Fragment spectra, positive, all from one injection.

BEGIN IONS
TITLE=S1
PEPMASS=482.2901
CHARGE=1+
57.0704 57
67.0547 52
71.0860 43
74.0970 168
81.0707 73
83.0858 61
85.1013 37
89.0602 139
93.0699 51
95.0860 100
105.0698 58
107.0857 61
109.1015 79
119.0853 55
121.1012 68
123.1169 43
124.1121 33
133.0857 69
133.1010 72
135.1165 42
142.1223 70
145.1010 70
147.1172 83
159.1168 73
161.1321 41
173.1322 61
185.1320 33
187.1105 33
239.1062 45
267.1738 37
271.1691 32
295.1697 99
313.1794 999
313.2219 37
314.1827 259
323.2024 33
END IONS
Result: Tentative composition C29H40NO5+. Another ion of the same compound would help confirm this. (p = 0.67). Observed at 526 s.
Peak assignments: 313.1794 = C20H25O3+ loss of C9H15NO2 | 295.1697 = C20H23O2+ loss of C9H17NO3 | 239.1062 = C16H15O2+ | 173.1322 = C13H17+ | 161.1321 = C12H17+ | 142.1223 = C8H16NO+ | 119.0853 = C9H11+ | 109.1015 = C8H13+ | 107.0857 = C8H11+ | 105.0698 = C8H9+ | 95.0860 = C7H11+ | 93.0699 = C7H9+ | 83.0858 = C6H11+ | 81.0707 = C6H9+ | 74.0970 = C4H12N+ | 71.0860 = C5H11+ | 67.0547 = C5H7+ | 57.0704 = C4H9+

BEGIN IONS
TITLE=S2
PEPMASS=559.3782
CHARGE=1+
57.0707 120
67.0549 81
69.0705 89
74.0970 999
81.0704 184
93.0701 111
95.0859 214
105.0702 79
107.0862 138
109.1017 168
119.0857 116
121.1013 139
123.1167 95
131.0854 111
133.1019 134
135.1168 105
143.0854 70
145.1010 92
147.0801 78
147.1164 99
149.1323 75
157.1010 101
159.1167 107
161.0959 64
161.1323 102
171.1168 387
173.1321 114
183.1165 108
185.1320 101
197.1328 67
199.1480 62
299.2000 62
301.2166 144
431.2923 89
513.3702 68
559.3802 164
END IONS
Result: Low-mass fragments fit 171.1168 C13H15+, 161.1323 C12H17+, 161.0959 C11H13O+, 157.1010 C12H13+, 149.1323 C11H17+, 143.0854 C11H11+, 131.0854 C10H11+, 119.0857 C9H11+, 109.1017 C8H13+, 105.0702 C8H9+, 95.0859 C7H11+, 93.0701 C7H9+, 81.0704 C6H9+. Observed at 527 s.

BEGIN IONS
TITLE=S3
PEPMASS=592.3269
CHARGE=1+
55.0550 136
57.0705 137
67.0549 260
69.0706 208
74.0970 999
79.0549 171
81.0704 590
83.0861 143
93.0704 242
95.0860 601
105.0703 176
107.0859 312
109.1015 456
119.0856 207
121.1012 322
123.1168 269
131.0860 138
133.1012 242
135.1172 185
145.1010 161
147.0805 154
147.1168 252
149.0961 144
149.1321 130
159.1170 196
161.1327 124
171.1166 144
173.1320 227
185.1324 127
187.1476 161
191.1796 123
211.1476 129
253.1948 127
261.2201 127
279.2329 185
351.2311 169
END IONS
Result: Low-mass fragments fit 171.1166 C13H15+, 161.1327 C12H17+, 149.0961 C10H13O+, 131.0860 C10H11+, 119.0856 C9H11+, 109.1015 C8H13+, 107.0859 C8H11+, 105.0703 C8H9+, 95.0860 C7H11+, 93.0704 C7H9+, 83.0861 C6H11+, 81.0704 C6H9+. Observed at 527 s.

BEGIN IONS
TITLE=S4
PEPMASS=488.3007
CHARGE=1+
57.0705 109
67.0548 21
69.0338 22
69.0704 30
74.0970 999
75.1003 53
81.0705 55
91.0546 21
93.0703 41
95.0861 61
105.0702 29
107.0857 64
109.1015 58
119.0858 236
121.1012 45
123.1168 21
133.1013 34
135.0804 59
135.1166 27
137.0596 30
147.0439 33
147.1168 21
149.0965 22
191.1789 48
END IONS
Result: Low-mass fragments fit 135.0804 C9H11O+, 119.0858 C9H11+, 109.1015 C8H13+, 107.0857 C8H11+, 95.0861 C7H11+. Observed at 528 s.

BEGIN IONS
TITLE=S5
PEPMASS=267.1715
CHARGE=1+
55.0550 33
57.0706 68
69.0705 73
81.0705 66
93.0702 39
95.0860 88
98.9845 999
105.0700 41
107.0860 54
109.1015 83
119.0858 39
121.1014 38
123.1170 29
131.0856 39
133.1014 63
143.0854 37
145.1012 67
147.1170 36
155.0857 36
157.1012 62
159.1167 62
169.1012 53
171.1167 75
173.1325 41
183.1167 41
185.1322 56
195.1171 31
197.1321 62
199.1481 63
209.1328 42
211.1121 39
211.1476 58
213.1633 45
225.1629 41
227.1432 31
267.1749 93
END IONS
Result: Tentative composition C12H28O4P+. Class: Organic phosphoric acids and derivatives. (p = 0.69). Observed at 529 s.
Structure candidates for C12H27O4P [M+H]+, most likely first: Tributyl phosphate, CCCCOP(=O)(OCCCC)OCCCC, p=24% | Triisobutyl phosphate, CC(C)COP(=O)(OCC(C)C)OCC(C)C, p=4% | other, p=72%
Peak assignments: 267.1749 = C12H28O4P+ (precursor) | 109.1015 = C8H13+ loss of C4H15O4P | 107.0860 = C8H11+ loss of C4H17O4P | 105.0700 = C8H9+ loss of C4H19O4P | 98.9845 = H4O4P+ loss of C12H24 | 95.0860 = C7H11+ loss of C5H17O4P | 81.0705 = C6H9+ loss of C6H19O4P | 69.0705 = C5H9+ loss of C7H19O4P | 57.0706 = C4H9+

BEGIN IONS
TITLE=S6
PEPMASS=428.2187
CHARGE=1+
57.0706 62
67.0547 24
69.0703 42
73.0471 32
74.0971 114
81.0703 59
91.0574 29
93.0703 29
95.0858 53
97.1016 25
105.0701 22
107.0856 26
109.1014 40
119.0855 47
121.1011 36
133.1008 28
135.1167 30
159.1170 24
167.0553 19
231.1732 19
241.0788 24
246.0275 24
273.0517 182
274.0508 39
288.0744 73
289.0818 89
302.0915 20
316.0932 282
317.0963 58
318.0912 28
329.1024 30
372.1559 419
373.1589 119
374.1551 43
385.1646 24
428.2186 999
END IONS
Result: Neutral losses: C4H8 to 372.1559. Low-mass fragments fit 119.0855 C9H11+, 109.1014 C8H13+, 107.0856 C8H11+, 105.0701 C8H9+, 97.1016 C7H13+, 95.0858 C7H11+, 93.0703 C7H9+, 81.0703 C6H9+, 69.0703 C5H9+, 67.0547 C5H7+. Candidate ion formulas, none certain: C24H34N3S2+ (score 0.31, explains 63%). Observed at 530 s.

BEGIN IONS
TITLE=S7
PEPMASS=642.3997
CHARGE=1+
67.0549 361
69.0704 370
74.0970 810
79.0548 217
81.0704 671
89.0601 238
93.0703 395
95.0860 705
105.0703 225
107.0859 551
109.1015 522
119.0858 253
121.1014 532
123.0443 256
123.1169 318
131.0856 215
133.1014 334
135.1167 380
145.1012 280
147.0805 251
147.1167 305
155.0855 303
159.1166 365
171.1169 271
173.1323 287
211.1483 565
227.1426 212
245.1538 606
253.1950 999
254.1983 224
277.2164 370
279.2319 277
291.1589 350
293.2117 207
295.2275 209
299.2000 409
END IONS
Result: Tentative composition C37H56NO8+. (p = 0.65). Observed at 530 s.
Peak assignments: 299.2000 = C20H27O2+ | 295.2275 = C18H31O3+ | 293.2117 = C18H29O3+ | 291.1589 = C17H23O4+ | 279.2319 = C18H31O2+ | 277.2164 = C18H29O2+ | 253.1950 = C19H25+ | 245.1538 = C16H21O2+ | 227.1426 = C16H19O+ | 211.1483 = C16H19+ | 173.1323 = C13H17+ | 171.1169 = C13H15+ | 155.0855 = C12H11+ | 147.0805 = C10H11O+ | 131.0856 = C10H11+ | 123.0443 = C7H7O2+ | 119.0858 = C9H11+ | 109.1015 = C8H13+ | 107.0859 = C8H11+ | 105.0703 = C8H9+ | 95.0860 = C7H11+ | 93.0703 = C7H9+ | 81.0704 = C6H9+ | 79.0548 = C6H7+ | 69.0704 = C5H9+ | 67.0549 = C5H7+

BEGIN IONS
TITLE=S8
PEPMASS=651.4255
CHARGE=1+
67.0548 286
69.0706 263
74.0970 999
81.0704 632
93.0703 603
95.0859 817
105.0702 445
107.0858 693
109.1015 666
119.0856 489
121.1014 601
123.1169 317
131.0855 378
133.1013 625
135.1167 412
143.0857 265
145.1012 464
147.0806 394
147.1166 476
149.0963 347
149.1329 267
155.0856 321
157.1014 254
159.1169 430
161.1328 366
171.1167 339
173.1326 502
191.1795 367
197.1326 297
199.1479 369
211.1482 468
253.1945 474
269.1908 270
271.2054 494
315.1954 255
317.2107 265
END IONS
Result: Tentative composition C40H59O7+. Another ion of the same compound would help confirm this. (p = 0.78). Observed at 531 s.
Peak assignments: 317.2107 = C20H29O3+ | 315.1954 = C20H27O3+ | 271.2054 = C19H27O+ | 269.1908 = C19H25O+ | 253.1945 = C19H25+ | 211.1482 = C16H19+ | 199.1479 = C15H19+ | 197.1326 = C15H17+ | 191.1795 = C14H23+ | 173.1326 = C13H17+ | 171.1167 = C13H15+ | 161.1328 = C12H17+ | 157.1014 = C12H13+ | 155.0856 = C12H11+ | 149.1329 = C11H17+ | 149.0963 = C10H13O+ | 147.0806 = C10H11O+ | 143.0857 = C11H11+ | 131.0855 = C10H11+ | 119.0856 = C9H11+ | 109.1015 = C8H13+ | 107.0858 = C8H11+ | 105.0702 = C8H9+ | 95.0859 = C7H11+ | 93.0703 = C7H9+ | 81.0704 = C6H9+ | 69.0706 = C5H9+ | 67.0548 = C5H7+

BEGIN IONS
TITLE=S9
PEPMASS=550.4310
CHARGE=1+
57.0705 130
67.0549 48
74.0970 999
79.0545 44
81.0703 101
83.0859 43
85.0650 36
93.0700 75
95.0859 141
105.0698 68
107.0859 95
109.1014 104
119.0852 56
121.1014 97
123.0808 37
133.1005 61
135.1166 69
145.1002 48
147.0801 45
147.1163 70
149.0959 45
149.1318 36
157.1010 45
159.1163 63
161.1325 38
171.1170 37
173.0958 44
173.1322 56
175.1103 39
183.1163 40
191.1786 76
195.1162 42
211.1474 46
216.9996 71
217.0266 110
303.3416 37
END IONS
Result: Low-mass fragments fit 173.1322 C13H17+, 119.0852 C9H11+, 109.1014 C8H13+, 107.0859 C8H11+, 105.0698 C8H9+, 95.0859 C7H11+, 93.0700 C7H9+, 81.0703 C6H9+. Observed at 532 s.

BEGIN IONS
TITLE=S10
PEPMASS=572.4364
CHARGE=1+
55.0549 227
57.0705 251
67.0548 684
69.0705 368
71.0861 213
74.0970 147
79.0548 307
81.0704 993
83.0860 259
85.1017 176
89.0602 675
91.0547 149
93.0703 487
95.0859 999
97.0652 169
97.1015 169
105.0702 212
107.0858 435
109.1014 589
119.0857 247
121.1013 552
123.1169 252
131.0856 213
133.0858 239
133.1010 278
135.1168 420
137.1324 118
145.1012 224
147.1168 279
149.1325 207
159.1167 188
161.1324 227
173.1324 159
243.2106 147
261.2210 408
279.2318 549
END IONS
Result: Likely formula C28H58O10 ([M+NH4]+, ion C28H62NO10+). Class: Organooxygen compounds. This scan alone may not settle the call. (p = 0.88). Observed at 533 s.
Structure candidates for C28H58O10 [M+NH4]+, most likely first: CCCCCCCCCCOCCOCCOCCOCCOCCOCCOCCOCCOCCO, p=42% | CC(C)CCCCCCCOCCOCCOCCOCCOCCOCCOCCOCCOCCO, p=3% | other, p=55%
Peak assignments: 279.2318 = C18H31O2+ | 261.2210 = C18H29O+ | 243.2106 = C18H27+ | 173.1324 = C13H17+ | 161.1324 = C12H17+ | 149.1325 = C11H17+ | 137.1324 = C10H17+ | 131.0856 = C10H11+ | 119.0857 = C9H11+ | 109.1014 = C8H13+ | 107.0858 = C8H11+ | 105.0702 = C8H9+ | 97.1015 = C7H13+ | 97.0652 = C6H9O+ | 95.0859 = C7H11+ | 93.0703 = C7H9+ | 91.0547 = C7H7+ | 89.0602 = C4H9O2+ | 85.1017 = C6H13+ | 83.0860 = C6H11+ | 81.0704 = C6H9+ | 79.0548 = C6H7+ | 71.0861 = C5H11+ | 69.0705 = C5H9+ | 67.0548 = C5H7+ | 57.0705 = C4H9+ | 55.0549 = C4H7+

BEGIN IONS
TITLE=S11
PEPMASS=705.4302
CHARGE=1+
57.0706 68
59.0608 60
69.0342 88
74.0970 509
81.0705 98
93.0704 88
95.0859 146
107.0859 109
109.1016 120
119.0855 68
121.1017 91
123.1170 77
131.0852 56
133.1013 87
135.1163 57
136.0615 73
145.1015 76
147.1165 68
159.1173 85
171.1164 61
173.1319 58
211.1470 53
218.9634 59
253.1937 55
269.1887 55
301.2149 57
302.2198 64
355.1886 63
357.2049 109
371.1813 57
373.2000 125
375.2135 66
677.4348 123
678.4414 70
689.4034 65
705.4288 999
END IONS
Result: Likely formula C37H58N6O6 ([M+Na]+, ion C37H58N6NaO6+). Another ion of the same compound would help confirm this. (p = 0.80). Observed at 533 s.
Peak assignments: 705.4288 = C37H58N6NaO6+ (precursor) | 371.1813 = C16H24N6NaO3+ | 301.2149 = C18H30NaO2+ | 269.1887 = C17H26NaO+ | 173.1319 = C13H17+ | 171.1164 = C13H15+ | 131.0852 = C10H11+ | 119.0855 = C9H11+ | 109.1016 = C8H13+ | 107.0859 = C8H11+ | 95.0859 = C7H11+ | 93.0704 = C7H9+ | 81.0705 = C6H9+ | 74.0970 = C4H12N+ | 69.0342 = C4H5O+ | 59.0608 = C2H7N2+ | 57.0706 = C4H9+

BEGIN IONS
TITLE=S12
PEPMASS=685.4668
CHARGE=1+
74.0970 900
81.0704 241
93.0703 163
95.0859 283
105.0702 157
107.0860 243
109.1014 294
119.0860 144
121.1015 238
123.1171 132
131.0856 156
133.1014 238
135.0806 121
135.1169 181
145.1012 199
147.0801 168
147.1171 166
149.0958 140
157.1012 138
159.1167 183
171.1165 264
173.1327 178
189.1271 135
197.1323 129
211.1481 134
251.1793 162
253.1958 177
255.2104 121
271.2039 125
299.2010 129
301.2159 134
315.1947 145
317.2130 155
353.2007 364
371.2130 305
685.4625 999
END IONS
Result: Low-mass fragments fit 173.1327 C13H17+, 171.1165 C13H15+, 157.1012 C12H13+, 149.0958 C10H13O+, 135.0806 C9H11O+, 131.0856 C10H11+, 119.0860 C9H11+, 109.1014 C8H13+, 107.0860 C8H11+, 105.0702 C8H9+, 95.0859 C7H11+, 93.0703 C7H9+, 81.0704 C6H9+. Observed at 533 s.

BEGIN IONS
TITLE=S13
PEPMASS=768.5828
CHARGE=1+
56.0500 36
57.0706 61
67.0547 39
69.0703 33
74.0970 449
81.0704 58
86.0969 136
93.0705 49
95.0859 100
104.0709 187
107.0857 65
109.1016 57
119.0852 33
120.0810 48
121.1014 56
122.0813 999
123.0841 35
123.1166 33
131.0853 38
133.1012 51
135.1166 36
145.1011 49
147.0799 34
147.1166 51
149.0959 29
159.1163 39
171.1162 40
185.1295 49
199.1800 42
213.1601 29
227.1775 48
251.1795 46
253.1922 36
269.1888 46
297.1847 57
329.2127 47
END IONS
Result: Low-mass fragments fit 122.0813 C4H12NO3+, 109.1016 C8H13+, 107.0857 C8H11+, 104.0709 C4H10NO2+, 95.0859 C7H11+, 86.0969 C5H12N+, 81.0704 C6H9+. Observed at 534 s.

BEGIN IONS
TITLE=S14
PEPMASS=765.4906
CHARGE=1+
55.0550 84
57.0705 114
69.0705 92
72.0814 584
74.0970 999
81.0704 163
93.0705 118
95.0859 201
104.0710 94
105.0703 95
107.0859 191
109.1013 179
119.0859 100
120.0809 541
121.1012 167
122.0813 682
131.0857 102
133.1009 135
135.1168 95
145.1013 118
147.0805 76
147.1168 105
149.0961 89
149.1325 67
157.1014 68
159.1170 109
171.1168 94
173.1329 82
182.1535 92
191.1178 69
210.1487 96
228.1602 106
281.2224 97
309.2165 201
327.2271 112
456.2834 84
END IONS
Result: Low-mass fragments fit 173.1329 C13H17+, 171.1168 C13H15+, 157.1014 C12H13+, 149.1325 C11H17+, 149.0961 C10H13O+, 131.0857 C10H11+, 122.0813 C4H12NO3+, 120.0809 C8H10N+, 119.0859 C9H11+, 109.1013 C8H13+, 107.0859 C8H11+, 105.0703 C8H9+, 104.0710 C4H10NO2+, 95.0859 C7H11+, 81.0704 C6H9+, 74.0970 C4H12N+. Often a marker: 120.0809 (phenylalanine immonium); isomers are possible. Observed at 534 s.

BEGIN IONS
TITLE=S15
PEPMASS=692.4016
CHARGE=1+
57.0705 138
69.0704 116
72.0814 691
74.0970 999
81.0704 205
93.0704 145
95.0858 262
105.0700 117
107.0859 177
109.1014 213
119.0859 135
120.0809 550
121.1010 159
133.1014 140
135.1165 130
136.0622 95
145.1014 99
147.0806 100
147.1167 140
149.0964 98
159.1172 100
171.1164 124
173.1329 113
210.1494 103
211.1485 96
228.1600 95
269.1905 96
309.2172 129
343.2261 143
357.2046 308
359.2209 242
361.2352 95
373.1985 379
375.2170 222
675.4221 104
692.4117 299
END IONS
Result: Low-mass fragments fit 173.1329 C13H17+, 149.0964 C10H13O+, 136.0622 C5H6N5+, 120.0809 C8H10N+, 119.0859 C9H11+, 109.1014 C8H13+, 107.0859 C8H11+, 105.0700 C8H9+, 95.0858 C7H11+, 93.0704 C7H9+, 81.0704 C6H9+, 69.0704 C5H9+. Often a marker: 120.0809 (phenylalanine immonium); isomers are possible. Observed at 534 s.

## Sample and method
Source given for the study: environmental samples
Acquired on: Q Exactive HF
Preparation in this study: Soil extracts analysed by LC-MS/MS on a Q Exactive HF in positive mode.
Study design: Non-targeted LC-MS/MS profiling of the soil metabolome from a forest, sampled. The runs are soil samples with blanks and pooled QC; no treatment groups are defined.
Sample: method: positive mode LC-MS/MS, Q Exactive HF; material: forest soil; setting: forest
Data set: Tuebingen Forest Soil Meta-Metabolome
